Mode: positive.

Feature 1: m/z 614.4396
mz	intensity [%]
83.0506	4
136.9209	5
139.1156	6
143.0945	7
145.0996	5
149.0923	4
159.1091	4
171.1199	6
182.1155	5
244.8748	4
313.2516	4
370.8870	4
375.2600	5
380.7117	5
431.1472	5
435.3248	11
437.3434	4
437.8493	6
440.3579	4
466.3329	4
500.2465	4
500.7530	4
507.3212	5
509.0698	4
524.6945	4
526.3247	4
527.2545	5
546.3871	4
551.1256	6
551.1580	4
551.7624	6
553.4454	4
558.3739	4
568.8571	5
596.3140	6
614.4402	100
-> Best ion formula, uncertain: C37H60NO6+. A better scan would help confirm this. Elutes at 568 s.

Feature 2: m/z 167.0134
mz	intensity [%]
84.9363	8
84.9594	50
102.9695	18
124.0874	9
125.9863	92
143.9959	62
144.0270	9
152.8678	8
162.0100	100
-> Likely calcium adduct ion: CaC5H7N2O2+. Elutes at 569 s.

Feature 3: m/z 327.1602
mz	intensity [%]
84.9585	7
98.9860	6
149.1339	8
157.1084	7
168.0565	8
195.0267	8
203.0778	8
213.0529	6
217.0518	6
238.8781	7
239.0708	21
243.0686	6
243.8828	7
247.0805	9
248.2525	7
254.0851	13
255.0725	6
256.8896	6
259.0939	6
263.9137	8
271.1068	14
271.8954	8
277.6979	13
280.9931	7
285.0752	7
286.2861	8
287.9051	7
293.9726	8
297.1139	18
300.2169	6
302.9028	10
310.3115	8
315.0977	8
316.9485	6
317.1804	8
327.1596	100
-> Best ion formula, uncertain: C20H23O4+. A better scan would help confirm this. Elutes at 575 s.

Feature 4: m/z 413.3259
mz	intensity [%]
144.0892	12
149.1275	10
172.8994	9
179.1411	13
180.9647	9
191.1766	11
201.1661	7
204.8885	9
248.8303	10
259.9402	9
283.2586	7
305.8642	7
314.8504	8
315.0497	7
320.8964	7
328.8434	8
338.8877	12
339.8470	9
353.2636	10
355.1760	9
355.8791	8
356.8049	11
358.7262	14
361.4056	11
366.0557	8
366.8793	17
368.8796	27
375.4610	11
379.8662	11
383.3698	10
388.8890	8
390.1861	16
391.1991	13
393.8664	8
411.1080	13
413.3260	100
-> By mass alone: 149.1275 C6H17N2O2+. Elutes at 577 s.

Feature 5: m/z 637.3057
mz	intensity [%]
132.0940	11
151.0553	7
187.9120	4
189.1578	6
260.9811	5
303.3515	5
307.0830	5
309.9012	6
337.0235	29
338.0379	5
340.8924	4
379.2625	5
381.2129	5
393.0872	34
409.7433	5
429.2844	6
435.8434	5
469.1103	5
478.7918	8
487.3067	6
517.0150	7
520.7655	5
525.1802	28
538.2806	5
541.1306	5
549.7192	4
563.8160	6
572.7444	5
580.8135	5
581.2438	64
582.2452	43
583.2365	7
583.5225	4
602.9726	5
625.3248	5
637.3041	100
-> Best ion formula, uncertain: C23H46N6NaO13+. A better scan would help confirm this. Elutes at 600 s.
Ranked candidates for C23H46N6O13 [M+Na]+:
Neomycin, NCC1OC(OC2C(CO)OC(OC3C(O)C(N)CC(N)C3OC3OC(CN)C(O)C(O)C3N)C2O)C(N)C(O)C1O, p=0.21
none of these, p=0.79
Peak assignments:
151.0553 = C12H7+
379.2625 = C15H35N6O5+
469.1103 = C11H22N6NaO13+
525.1802 = C15H30N6NaO13+

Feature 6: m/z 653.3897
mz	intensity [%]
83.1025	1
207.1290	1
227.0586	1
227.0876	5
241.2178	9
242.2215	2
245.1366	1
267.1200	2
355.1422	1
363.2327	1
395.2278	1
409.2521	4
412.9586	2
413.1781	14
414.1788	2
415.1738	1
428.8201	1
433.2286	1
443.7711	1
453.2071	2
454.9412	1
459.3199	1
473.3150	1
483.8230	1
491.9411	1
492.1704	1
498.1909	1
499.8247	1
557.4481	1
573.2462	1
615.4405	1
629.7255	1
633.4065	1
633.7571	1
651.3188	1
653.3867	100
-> C33H58NaO11+; most likely C33H58O11 as [M+Na]+. No structure assigned. A better scan would help confirm this. Elutes at 602 s.
Peak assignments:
227.0876 = C9H16NaO5+
241.2178 = C15H29O2+
395.2278 = C18H35O9+
409.2521 = C21H38NaO6+
453.2071 = C21H34NaO9+
653.3867 = precursor

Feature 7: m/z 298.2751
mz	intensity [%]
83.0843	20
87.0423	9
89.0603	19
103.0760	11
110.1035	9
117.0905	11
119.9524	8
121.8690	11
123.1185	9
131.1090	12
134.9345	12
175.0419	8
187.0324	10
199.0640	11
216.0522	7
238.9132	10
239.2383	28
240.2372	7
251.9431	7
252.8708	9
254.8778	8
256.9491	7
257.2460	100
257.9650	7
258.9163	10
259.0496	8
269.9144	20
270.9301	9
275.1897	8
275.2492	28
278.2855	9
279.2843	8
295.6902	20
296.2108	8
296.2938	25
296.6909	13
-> Best ion formula, uncertain: C18H36NO2+. Elutes at 604 s.
Peak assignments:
83.0843 = C6H11+
103.0760 = C5H11O2+
117.0905 = C6H13O2+
239.2383 = C16H31O+
257.2460 = C16H33O2+

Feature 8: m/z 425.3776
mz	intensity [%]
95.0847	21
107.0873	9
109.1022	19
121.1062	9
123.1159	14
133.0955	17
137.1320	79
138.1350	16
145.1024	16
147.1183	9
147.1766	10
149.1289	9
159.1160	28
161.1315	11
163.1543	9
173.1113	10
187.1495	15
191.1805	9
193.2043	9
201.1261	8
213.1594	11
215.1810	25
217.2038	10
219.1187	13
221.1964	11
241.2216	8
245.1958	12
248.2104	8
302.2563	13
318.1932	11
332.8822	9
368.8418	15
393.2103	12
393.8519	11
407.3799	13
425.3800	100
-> Best ion formula, uncertain: C30H49O+. Elutes at 613 s.

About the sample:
Organism: Citrus sinensis
Instrument: maXis 4G
Preparation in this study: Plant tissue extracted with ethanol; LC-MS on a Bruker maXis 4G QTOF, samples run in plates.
Hlb disease rating: 1
Strain: Hamlin
Material: Leaf
Genotype: rootstock: Swingle
Dataset: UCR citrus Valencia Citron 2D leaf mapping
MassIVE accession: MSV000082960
